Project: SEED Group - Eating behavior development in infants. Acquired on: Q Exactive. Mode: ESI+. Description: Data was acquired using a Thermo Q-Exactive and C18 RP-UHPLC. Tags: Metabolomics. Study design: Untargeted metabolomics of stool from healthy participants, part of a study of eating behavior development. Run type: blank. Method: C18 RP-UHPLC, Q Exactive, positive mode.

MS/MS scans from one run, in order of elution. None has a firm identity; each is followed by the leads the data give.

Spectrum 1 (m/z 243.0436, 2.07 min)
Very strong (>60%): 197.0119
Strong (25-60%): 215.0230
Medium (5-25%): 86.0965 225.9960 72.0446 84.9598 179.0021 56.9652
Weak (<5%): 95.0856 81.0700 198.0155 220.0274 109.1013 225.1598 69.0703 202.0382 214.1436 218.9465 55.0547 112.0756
Low-mass fragments fit 72.0446 C3H6NO+.

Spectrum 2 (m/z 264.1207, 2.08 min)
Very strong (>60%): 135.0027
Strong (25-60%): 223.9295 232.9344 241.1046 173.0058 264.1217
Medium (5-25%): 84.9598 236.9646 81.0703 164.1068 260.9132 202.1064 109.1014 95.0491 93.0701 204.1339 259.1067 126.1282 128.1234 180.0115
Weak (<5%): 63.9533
Low-mass fragments fit 164.1068 C10H14NO+, 126.1282 C8H16N+, 109.1014 C8H13+, 95.0491 C6H7O+, 93.0701 C7H9+, 81.0703 C6H9+.

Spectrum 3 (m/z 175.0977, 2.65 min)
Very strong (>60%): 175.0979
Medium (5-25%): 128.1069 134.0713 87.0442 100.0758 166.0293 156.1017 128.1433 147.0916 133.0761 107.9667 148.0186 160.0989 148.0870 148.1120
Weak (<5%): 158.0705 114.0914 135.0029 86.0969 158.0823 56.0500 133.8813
Tentative composition C9H11N4+. Another ion of the same compound would help confirm this.

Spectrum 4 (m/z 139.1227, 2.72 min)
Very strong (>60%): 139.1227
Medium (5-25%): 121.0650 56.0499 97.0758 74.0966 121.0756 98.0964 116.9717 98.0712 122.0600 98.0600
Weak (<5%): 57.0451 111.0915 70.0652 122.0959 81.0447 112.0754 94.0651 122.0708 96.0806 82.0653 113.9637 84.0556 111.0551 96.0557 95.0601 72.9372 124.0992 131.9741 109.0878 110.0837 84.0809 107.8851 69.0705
Tentative composition C8H15N2+. Estimated probability 0.81.
Fragment ions: 56.0499 = C3H6N+ (C5H9N lost); 57.0451 = C2H5N2+ (C6H10 lost); 69.0705 = C5H9+ (C3H6N2 lost); 70.0652 = C4H8N+ (C4H7N lost); 74.0966 = C4H12N+ (C4H3N lost); 81.0447 = C4H5N2+ (C4H10 lost); 82.0653 = C5H8N+ (C3H7N lost); 84.0809 = C5H10N+ (C3H5N lost); 94.0651 = C6H8N+ (C2H7N lost); 95.0601 = C5H7N2+ (C3H8 lost); 96.0806 = C6H10N+ (C2H5N lost); 97.0758 = C5H9N2+ (C3H6 lost); 98.0964 = C6H12N+ (C2H3N lost); 111.0915 = C6H11N2+ (C2H4 lost); 122.0959 = C8H12N+ (NH3 lost); 139.1227 = C8H15N2+ precursor

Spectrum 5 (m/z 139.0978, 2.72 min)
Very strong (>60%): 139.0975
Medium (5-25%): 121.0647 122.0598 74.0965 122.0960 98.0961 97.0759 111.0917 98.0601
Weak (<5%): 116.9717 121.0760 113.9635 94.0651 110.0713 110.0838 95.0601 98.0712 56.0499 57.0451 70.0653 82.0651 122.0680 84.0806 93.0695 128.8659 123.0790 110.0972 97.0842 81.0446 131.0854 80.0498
Likely formula C6H10N4 ([M+H]+, ion C6H11N4+).

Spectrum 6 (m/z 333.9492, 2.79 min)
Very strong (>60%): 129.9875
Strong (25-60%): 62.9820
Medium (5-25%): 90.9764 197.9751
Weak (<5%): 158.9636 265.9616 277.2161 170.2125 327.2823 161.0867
Likely inorganic or metal-containing ion. Estimated probability 0.80.

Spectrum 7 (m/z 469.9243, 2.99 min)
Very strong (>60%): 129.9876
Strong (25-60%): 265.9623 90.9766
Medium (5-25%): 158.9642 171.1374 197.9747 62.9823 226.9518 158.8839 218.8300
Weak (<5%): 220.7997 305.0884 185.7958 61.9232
Likely inorganic or metal-containing ion. Estimated probability 0.80.

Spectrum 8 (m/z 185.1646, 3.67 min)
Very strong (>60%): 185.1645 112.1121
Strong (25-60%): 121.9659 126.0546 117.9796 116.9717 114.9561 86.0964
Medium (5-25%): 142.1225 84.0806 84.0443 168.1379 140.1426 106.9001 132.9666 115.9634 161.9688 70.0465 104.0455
The ion is C10H21N2O+.
